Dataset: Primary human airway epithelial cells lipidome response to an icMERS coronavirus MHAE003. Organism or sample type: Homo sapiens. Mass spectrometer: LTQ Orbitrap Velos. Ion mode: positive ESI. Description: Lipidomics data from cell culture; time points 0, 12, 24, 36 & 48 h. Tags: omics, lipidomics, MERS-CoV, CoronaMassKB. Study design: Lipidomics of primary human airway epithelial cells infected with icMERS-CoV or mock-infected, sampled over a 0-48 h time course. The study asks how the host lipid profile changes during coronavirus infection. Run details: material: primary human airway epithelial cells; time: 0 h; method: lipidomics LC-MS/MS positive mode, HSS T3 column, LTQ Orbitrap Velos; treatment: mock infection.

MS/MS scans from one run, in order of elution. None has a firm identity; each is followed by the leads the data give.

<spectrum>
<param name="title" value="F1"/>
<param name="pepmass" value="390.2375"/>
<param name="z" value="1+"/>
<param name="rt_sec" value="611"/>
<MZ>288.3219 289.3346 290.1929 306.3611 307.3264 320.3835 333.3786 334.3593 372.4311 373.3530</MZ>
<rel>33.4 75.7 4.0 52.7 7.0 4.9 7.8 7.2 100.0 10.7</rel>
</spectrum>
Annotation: Ion formula C21H32N3O4+; adduct and structure open. A better scan would help confirm this. Some main peaks are unassigned, so the spectrum may be mixed.

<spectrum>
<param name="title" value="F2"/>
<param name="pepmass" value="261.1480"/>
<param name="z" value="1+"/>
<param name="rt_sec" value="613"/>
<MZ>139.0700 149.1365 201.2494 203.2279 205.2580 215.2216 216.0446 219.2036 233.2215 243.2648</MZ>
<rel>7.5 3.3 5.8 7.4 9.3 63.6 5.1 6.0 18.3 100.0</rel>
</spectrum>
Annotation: Ion formula C16H21O3+; adduct and structure open. A better scan would help confirm this. Some main peaks are unassigned, so the spectrum may be mixed.

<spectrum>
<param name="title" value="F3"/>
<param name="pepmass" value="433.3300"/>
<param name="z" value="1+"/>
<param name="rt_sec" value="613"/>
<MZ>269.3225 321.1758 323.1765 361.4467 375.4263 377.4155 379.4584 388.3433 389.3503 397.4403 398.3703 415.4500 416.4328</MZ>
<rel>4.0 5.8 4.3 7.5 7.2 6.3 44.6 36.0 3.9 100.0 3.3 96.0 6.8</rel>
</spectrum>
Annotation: Ion formula C27H45O4+; adduct and structure open. A better scan would help confirm this. Some main peaks are unassigned, so the spectrum may be mixed.

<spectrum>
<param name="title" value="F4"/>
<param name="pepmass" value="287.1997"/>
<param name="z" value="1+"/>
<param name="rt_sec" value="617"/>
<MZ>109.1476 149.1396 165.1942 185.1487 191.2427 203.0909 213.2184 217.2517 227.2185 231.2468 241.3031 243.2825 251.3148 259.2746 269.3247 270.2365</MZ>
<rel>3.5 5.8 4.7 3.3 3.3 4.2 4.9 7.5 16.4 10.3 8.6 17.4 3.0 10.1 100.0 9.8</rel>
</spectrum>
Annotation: Ion formula C19H27O2+; adduct and structure open. A better scan would help confirm this. Some main peaks are unassigned, so the spectrum may be mixed.

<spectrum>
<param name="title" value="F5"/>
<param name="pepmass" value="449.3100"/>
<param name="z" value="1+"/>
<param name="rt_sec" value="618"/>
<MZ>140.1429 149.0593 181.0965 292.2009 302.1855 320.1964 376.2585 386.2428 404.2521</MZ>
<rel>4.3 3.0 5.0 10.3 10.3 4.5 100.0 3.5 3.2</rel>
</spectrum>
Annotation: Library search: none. Tentative formulas, best first: C24H41N4O4+ (score 0.18, explains 96%).

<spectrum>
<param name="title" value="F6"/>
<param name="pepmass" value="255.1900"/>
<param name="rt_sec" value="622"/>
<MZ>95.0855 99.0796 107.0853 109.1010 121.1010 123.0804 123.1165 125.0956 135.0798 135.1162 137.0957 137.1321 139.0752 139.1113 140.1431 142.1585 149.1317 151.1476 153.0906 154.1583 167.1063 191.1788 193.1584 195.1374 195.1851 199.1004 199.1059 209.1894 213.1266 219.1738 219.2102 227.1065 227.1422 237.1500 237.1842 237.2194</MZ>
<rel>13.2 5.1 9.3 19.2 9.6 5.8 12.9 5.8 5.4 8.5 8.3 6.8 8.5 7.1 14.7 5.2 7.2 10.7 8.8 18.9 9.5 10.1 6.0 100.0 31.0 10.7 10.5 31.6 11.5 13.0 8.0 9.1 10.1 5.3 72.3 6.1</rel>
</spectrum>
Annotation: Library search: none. No confident formula. Fragments with one fitting formula: 154.1583 C10H20N+, 151.1476 C11H19+, 149.1317 C11H17+, 142.1585 C9H20N+, 140.1431 C9H18N+, 137.1321 C10H17+, 135.1162 C10H15+, 123.1165 C9H15+, 121.1010 C9H13+, 109.1010 C8H13+, 107.0853 C8H11+, 95.0855 C7H11+.

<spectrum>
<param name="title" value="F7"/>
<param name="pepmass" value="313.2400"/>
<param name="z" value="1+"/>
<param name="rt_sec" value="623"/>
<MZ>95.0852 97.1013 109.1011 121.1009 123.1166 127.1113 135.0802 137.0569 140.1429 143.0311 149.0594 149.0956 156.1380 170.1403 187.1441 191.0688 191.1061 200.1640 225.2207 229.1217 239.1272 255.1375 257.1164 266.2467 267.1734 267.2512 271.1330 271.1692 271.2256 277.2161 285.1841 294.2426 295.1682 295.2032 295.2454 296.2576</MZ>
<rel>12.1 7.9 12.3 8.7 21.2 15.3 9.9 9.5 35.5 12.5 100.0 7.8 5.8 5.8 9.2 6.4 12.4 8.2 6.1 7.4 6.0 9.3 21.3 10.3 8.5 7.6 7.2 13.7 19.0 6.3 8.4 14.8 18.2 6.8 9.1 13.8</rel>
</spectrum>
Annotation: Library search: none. No confident formula. Fragments with one fitting formula: 140.1429 C9H18N+, 123.1166 C9H15+, 121.1009 C9H13+, 109.1011 C8H13+, 97.1013 C7H13+, 95.0852 C7H11+.

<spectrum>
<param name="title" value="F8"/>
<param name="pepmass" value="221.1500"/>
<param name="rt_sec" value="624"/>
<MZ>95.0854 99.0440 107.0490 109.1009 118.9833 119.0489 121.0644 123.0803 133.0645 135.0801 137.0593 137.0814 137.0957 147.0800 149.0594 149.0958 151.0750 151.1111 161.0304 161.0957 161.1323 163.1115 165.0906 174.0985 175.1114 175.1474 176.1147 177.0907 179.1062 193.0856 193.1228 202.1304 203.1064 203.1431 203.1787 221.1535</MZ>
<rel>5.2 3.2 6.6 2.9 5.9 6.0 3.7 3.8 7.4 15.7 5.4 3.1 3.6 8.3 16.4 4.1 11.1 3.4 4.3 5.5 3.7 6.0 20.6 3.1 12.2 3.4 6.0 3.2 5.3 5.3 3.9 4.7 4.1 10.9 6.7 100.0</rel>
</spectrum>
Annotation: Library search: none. No confident formula. Fragments with one fitting formula: 109.1009 C8H13+, 95.0854 C7H11+.
